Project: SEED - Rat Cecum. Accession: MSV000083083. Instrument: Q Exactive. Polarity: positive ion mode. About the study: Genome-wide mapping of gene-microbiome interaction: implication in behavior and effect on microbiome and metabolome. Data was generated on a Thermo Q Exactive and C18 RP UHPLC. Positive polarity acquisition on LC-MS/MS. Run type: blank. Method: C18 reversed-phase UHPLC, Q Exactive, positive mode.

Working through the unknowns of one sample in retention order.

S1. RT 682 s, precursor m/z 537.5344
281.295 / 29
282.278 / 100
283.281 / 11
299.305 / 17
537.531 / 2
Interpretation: Tentatively N-[2-(hexadecanoylamino)ethyl]hexadecanamide, CCCCCCCCCCCCCCCC(=O)NCCNC(=O)CCCCCCCCCCCCCCC or a related isomer (C34H68N2O2, [M+H]+). Likely class: Fatty Acyls.
Possible structures for C34H68N2O2 [M+H]+ (probability): N-[2-(hexadecanoylamino)ethyl]hexadecanamide, CCCCCCCCCCCCCCCC(=O)NCCNC(=O)CCCCCCCCCCCCCCC, p=68%; none of these, p=32%
Annotated peaks: 281.295: C18H37N2+; 282.278: C18H36NO+; 299.305: C18H39N2O+; 537.531: C34H69N2O2+ (precursor)

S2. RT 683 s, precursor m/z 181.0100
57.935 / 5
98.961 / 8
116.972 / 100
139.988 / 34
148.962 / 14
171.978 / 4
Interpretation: Likely inorganic or metal-containing ion.

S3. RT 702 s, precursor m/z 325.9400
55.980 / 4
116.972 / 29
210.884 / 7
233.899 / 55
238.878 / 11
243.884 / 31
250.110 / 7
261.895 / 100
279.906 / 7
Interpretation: Likely inorganic or metal-containing ion.

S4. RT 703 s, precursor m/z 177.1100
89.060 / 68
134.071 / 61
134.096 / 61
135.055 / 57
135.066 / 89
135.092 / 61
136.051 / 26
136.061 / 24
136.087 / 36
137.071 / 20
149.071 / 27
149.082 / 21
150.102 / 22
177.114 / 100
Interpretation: The ion at 89.060 would be the monomer if this is a proton-bound dimer. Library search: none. No formula scored well.

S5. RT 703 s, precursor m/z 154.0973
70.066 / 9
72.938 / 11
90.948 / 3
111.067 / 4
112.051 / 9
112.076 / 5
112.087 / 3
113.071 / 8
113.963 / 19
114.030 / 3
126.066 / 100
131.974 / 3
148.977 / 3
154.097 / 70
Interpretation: C7H12N3O+; most likely C7H11N3O as [M+H]+. No structure assigned.
Possible structures for C7H11N3O [M+H]+ (probability): N-Acetylhistamine, CC(=O)NCCc1c[nH]cn1, p=22%; none of these, p=78%
Annotated peaks: 70.066: C4H8N+ (loss of C3H4N2O); 112.051: C4H6N3O+ (loss of C3H6); 112.076: C6H10NO+ (loss of CH2N2); 113.071: C5H9N2O+ (loss of C2H3N); 126.066: C5H8N3O+ (loss of C2H4); 154.097: C7H12N3O+ (precursor)

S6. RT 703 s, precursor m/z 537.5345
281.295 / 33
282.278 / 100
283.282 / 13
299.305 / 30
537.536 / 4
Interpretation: Tentatively N-[2-(hexadecanoylamino)ethyl]hexadecanamide, CCCCCCCCCCCCCCCC(=O)NCCNC(=O)CCCCCCCCCCCCCCC or a related isomer (C34H68N2O2, [M+H]+). Likely class: Fatty Acyls.
Possible structures for C34H68N2O2 [M+H]+ (probability): N-[2-(hexadecanoylamino)ethyl]hexadecanamide, CCCCCCCCCCCCCCCC(=O)NCCNC(=O)CCCCCCCCCCCCCCC, p=68%; none of these, p=32%
Annotated peaks: 281.295: C18H37N2+; 282.278: C18H36NO+; 299.305: C18H39N2O+; 537.536: C34H69N2O2+ (precursor)

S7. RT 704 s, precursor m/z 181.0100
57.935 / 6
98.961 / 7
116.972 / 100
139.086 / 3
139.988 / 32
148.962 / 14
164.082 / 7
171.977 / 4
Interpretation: Likely inorganic or metal-containing ion.

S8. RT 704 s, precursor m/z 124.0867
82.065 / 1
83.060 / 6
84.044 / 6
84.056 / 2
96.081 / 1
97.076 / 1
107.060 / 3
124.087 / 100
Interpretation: Ion formula C6H10N3+; adduct and structure open.
Annotated peaks: 82.065: C5H8N+ (loss of CH2N2); 83.060: C4H7N2+ (loss of C2H3N); 84.056: C3H6N3+ (loss of C3H4); 97.076: C5H9N2+ (loss of HCN); 107.060: C6H7N2+ (loss of NH3); 124.087: C6H10N3+ (precursor)
